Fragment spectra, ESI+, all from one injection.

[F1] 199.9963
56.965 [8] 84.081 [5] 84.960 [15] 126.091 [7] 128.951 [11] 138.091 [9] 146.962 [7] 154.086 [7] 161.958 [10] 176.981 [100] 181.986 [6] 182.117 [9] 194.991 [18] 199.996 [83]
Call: Reads as inorganic or metal-containing ion. It comes off at 1.0 min.

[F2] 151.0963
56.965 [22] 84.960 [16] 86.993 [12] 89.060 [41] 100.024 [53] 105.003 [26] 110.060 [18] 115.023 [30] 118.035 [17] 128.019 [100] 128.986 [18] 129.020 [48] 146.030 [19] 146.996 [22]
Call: C6H15O4+; most likely C6H14O4 as [M+H]+. No structure assigned. Some main peaks are unassigned, so the spectrum may be mixed. It comes off at 1.0 min.

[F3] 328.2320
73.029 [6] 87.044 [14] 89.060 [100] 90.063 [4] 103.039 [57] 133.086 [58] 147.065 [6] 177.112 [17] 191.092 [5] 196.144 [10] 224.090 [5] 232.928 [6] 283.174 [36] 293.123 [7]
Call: C14H34NO7+; most likely C14H30O7 as [M+NH4]+. No structure assigned. It comes off at 1.0 min.
Ranked candidates for C14H30O7 [M+NH4]+: CCOCCOCCOCCOCCOCCOCCO: 0.38; CCC(O)COCCOCCOCCOCCOCCO: 0.04; not listed: 0.58
Annotated peaks: 73.029 C3H5O2+; 87.044 C4H7O2+; 89.060 C4H9O2+; 103.039 C4H7O3+; 147.065 C6H11O4+; 177.112 C8H17O4+; 283.174 C12H27O7+ loss of C2H7N

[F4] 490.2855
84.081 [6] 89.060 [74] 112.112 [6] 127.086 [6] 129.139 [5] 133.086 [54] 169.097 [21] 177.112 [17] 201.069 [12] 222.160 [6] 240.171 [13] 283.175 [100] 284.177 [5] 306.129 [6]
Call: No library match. No formula scored well. Small ions: 169.097 C8H13N2O2+, 129.139 C7H17N2+, 127.086 C6H11N2O+, 112.112 C7H14N+, 89.060 C4H9O2+, 84.081 C5H10N+. Commonly read as 89.060 (polyethylene glycol unit), though other structures fit. It comes off at 1.0 min.

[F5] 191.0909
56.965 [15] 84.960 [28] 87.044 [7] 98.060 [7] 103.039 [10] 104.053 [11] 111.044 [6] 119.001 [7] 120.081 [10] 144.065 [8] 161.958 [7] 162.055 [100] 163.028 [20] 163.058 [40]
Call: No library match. No formula scored well. Small ions: 144.065 C6H10NO3+, 120.081 C8H10N+, 103.039 C4H7O3+, 98.060 C5H8NO+, 87.044 C4H7O2+. It comes off at 1.0 min.

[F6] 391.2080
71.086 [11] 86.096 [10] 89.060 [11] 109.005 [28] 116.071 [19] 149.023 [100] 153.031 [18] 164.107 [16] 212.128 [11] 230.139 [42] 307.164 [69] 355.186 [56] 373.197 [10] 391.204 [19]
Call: C17H31N2O8+; most likely C17H30N2O8 as [M+H]+. No structure assigned. This scan alone may not settle the call. It comes off at 1.0 min.
Ranked candidates for C17H30N2O8 [M+H]+: CC(C)CC(NCC(=O)C(O)C(O)C(O)CO)C(=O)N1CCCC1C(=O)O (in silico): 0.12; not listed: 0.88
Annotated peaks: 71.086 C5H11+; 86.096 C5H12N+; 89.060 C4H9O2+; 116.071 C5H10NO2+; 149.023 C8H5O3+; 164.107 C10H14NO+; 212.128 C11H18NO3+; 230.139 C11H20NO4+; 307.164 C16H23N2O4+ loss of CH8O4; 355.186 C17H27N2O6+ loss of 2 H2O; 373.197 C17H29N2O7+ loss of H2O; 391.204 precursor

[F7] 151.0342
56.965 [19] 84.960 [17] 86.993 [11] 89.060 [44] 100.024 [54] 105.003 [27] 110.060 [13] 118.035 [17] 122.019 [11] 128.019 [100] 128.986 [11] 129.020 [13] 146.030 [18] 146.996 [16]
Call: Likely magnesium adduct ion: MgC5H7N2O2+. It comes off at 1.0 min.

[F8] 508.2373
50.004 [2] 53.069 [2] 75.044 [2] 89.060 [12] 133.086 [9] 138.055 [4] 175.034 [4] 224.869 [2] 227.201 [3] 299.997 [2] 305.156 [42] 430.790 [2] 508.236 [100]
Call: C20H39NNaO12+; most likely C20H39NO12 as [M+Na]+. No structure assigned. It comes off at 1.0 min.
Ranked candidates for C20H39NO12 [M+Na]+: CC(=O)NC1C(OCCOCCOCCOCCOCCOCCO)OC(CO)C(O)C1O (in silico): 0.23; not listed: 0.77
Annotated peaks: 75.044 C3H7O2+; 89.060 C4H9O2+; 138.055 C7H8NO2+; 227.201 C14H27O2+; 305.156 C12H26NaO7+; 508.236 precursor

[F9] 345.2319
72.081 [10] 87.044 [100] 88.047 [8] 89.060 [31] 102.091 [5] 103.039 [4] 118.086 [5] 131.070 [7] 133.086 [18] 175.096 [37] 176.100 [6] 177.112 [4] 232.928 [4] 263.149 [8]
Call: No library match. No formula scored well. Small ions: 131.070 C6H11O3+, 118.086 C5H12NO2+, 89.060 C4H9O2+, 87.044 C4H7O2+, 72.081 C4H10N+. Commonly read as 89.060 (polyethylene glycol unit), though other structures fit. It comes off at 1.0 min.

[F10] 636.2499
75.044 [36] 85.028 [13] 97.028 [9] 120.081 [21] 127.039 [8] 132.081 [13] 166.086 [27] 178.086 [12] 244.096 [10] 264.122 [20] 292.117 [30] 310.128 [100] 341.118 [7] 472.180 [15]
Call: C27H42NO16+; most likely C27H41NO16 as [M+H]+. No structure assigned. Likely class: Organooxygen compounds. It comes off at 1.0 min.
Annotated peaks: 75.044 C3H7O2+; 85.028 C4H5O2+; 97.028 C5H5O2+; 120.081 C8H10N+; 127.039 C6H7O3+; 132.081 C9H10N+; 166.086 C9H12NO2+; 178.086 C10H12NO2+; 244.096 C14H14NO3+; 264.122 C14H18NO4+; 292.117 C15H18NO5+; 310.128 C15H20NO6+; 341.118 C23H17O3+; 472.180 C21H30NO11+

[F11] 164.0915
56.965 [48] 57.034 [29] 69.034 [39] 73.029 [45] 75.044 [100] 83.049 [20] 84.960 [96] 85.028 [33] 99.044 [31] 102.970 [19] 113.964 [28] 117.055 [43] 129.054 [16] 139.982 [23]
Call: Tentative composition C6H14NO4+. It comes off at 1.0 min.
Annotated peaks: 57.034 C3H5O+; 69.034 C4H5O+ loss of C2H9NO3; 73.029 C3H5O2+ loss of C3H9NO2; 75.044 C3H7O2+ loss of C3H7NO2; 83.049 C5H7O+ loss of CH7NO3; 85.028 C4H5O2+ loss of C2H9NO2; 99.044 C5H7O2+ loss of CH7NO2; 117.055 C5H9O3+ loss of CH5NO; 129.054 C6H9O3+ loss of H2O + NH3

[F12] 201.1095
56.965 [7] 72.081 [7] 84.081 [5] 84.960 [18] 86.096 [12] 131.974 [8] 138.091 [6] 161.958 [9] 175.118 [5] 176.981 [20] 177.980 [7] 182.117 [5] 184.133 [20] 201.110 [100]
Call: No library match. No formula scored well. Small ions: 84.081 C5H10N+, 72.081 C4H10N+. Commonly read as 84.081 (lysine or pipecolate immonium), though other structures fit. It comes off at 1.0 min.

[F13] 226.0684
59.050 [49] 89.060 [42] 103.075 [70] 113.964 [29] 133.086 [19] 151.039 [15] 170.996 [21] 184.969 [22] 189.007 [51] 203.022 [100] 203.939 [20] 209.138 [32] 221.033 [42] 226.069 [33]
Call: Tentative composition C8H13NNaO5+. Another ion of the same compound would help confirm this. Some main peaks are unassigned, so the spectrum may be mixed. It comes off at 1.1 min.

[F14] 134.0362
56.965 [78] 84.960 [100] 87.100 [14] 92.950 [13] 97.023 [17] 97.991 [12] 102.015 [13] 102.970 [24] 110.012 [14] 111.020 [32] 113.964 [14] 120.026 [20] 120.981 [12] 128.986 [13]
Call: Likely calcium adduct ion: CaC2H10N2O2+. It comes off at 1.1 min.

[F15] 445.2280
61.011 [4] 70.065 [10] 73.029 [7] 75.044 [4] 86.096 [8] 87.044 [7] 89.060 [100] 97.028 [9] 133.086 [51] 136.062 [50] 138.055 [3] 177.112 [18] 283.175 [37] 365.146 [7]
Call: Tentative composition C18H37O12+. It comes off at 1.1 min.
Annotated peaks: 73.029 C3H5O2+; 75.044 C3H7O2+; 87.044 C4H7O2+; 89.060 C4H9O2+; 97.028 C5H5O2+; 177.112 C8H17O4+; 283.175 C12H27O7+

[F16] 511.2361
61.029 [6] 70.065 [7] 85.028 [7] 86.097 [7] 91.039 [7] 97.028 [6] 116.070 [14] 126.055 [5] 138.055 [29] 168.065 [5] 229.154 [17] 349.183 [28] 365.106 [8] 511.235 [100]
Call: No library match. No formula scored well. Losses from the precursor: C6H10O5 to 349.183. Small ions: 138.055 C7H8NO2+, 126.055 C6H8NO2+, 116.070 C5H10NO2+, 97.028 C5H5O2+, 91.039 C3H7O3+, 86.097 C5H12N+, 85.028 C4H5O2+, 70.065 C4H8N+, 61.029 C2H5O2+. Commonly read as 86.097 (leucine or isoleucine immonium), 70.065 (proline immonium), though other structures fit. It comes off at 1.1 min.

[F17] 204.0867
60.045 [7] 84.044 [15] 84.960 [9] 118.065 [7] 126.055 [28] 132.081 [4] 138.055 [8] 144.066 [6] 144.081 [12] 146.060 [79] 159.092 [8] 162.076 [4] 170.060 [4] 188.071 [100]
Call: Ion formula C8H14NO5+; adduct and structure open. This scan alone may not settle the call. Some main peaks are unassigned, so the spectrum may be mixed. It comes off at 1.1 min.

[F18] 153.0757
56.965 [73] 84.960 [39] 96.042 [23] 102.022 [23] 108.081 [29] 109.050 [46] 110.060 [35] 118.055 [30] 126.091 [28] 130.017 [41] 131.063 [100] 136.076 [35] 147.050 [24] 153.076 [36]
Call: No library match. No formula scored well. Small ions: 110.060 C6H8NO+, 109.050 C3H9O4+. It comes off at 1.1 min.

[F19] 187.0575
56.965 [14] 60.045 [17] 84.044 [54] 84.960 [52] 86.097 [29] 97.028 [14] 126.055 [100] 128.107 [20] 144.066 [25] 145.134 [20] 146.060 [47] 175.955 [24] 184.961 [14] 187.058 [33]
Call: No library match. No formula scored well. Small ions: 84.044 C4H6NO+. Commonly read as 84.044 (glutamate or glutamine fragment), though other structures fit. It comes off at 1.2 min.

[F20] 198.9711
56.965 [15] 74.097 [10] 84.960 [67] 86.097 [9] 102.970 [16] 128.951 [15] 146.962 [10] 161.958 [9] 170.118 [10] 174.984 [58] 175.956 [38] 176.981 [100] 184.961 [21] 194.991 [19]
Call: Reads as inorganic or metal-containing ion. It comes off at 1.2 min.

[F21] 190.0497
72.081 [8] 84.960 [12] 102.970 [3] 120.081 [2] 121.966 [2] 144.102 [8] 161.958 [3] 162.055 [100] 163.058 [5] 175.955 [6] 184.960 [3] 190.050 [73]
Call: Tentatively Kynurenic acid, O=C(O)c1cc(=O)c2ccccc2[nH]1 (C10H7NO3, [M+H]+). This scan alone may not settle the call. It comes off at 1.2 min.
Ranked candidates for C10H7NO3 [M+H]+: Kynurenic acid, O=C(O)c1cc(=O)c2ccccc2[nH]1: 0.67; 8-hydroxy-2-quinolinecarboxylic acid, O=C(O)c1ccc2cccc(O)c2n1: 0.03; not listed: 0.30
Annotated peaks: 162.055 C9H8NO2+ loss of CO; 190.050 precursor

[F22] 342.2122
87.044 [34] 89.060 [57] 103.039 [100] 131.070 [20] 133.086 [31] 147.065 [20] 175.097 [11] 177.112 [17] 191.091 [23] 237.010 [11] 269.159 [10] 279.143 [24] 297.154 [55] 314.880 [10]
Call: [M+NH4]+ of C14H28O8; a weak lead is CCOC(=O)COCCOCCOCCOCCOCCO or something close to it. It comes off at 1.2 min.
Ranked candidates for C14H28O8 [M+NH4]+: CCOC(=O)COCCOCCOCCOCCOCCO: 0.42; not listed: 0.58
Annotated peaks: 87.044 C4H7O2+; 89.060 C4H9O2+; 103.039 C4H7O3+; 131.070 C6H11O3+; 147.065 C6H11O4+; 175.097 C8H15O4+; 177.112 C8H17O4+; 269.159 C11H25O7+ loss of C3H7NO; 279.143 C12H23O7+ loss of C2H9NO; 297.154 C12H25O8+ loss of C2H7N

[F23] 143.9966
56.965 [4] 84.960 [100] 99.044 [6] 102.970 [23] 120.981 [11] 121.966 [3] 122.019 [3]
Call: Reads as inorganic or metal-containing ion. This scan alone may not settle the call. It comes off at 1.2 min.

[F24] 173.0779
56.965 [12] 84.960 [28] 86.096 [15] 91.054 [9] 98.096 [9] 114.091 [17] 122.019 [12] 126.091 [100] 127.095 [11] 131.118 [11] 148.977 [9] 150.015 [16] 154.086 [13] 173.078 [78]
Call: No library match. No formula scored well. It comes off at 1.2 min.

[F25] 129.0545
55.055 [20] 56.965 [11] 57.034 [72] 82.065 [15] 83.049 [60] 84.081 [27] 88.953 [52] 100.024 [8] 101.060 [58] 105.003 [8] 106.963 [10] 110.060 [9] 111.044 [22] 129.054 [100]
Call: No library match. No formula scored well. Losses from the precursor: H2O to 111.044, CO to 101.060, CH2O2 to 83.049, C2H2O3 to 55.055. Small ions: 111.044 C6H7O2+, 101.060 C5H9O2+, 83.049 C5H7O+, 57.034 C3H5O+, 55.055 C4H7+. It comes off at 1.2 min.

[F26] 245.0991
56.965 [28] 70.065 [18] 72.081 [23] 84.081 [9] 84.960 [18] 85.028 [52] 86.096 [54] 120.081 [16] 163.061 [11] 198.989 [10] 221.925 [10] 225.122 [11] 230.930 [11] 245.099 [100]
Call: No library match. No formula scored well. Small ions: 120.081 C8H10N+, 86.096 C5H12N+, 84.081 C5H10N+. Commonly read as 120.081 (phenylalanine immonium), 86.096 (leucine or isoleucine immonium), 84.081 (lysine or pipecolate immonium), though other structures fit. It comes off at 1.3 min.

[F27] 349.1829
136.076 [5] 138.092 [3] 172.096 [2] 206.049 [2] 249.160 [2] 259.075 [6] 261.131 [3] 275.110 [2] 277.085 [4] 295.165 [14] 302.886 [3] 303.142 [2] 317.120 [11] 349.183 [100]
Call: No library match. No formula scored well. Losses from the precursor: C2H6O to 303.142. Small ions: 138.092 C8H12NO+, 136.076 C8H10NO+. Commonly read as 136.076 (tyrosine immonium), though other structures fit. It comes off at 1.3 min.

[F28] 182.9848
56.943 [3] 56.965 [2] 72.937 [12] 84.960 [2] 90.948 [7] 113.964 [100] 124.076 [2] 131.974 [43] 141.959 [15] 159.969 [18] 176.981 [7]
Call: Reads as inorganic or metal-containing ion. It comes off at 1.3 min.

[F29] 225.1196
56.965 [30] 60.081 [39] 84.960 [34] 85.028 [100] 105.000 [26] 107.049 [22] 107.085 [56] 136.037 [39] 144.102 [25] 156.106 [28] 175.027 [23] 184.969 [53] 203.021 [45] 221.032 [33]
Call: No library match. No formula scored well. Small ions: 144.102 C7H14NO2+, 85.028 C4H5O2+, 60.081 C3H10N+. Commonly read as 85.028 (the acylcarnitine marker), though other structures fit. It comes off at 1.3 min.

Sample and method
Sample origin: Homo sapiens
Mass spectrometer: Q Exactive
Study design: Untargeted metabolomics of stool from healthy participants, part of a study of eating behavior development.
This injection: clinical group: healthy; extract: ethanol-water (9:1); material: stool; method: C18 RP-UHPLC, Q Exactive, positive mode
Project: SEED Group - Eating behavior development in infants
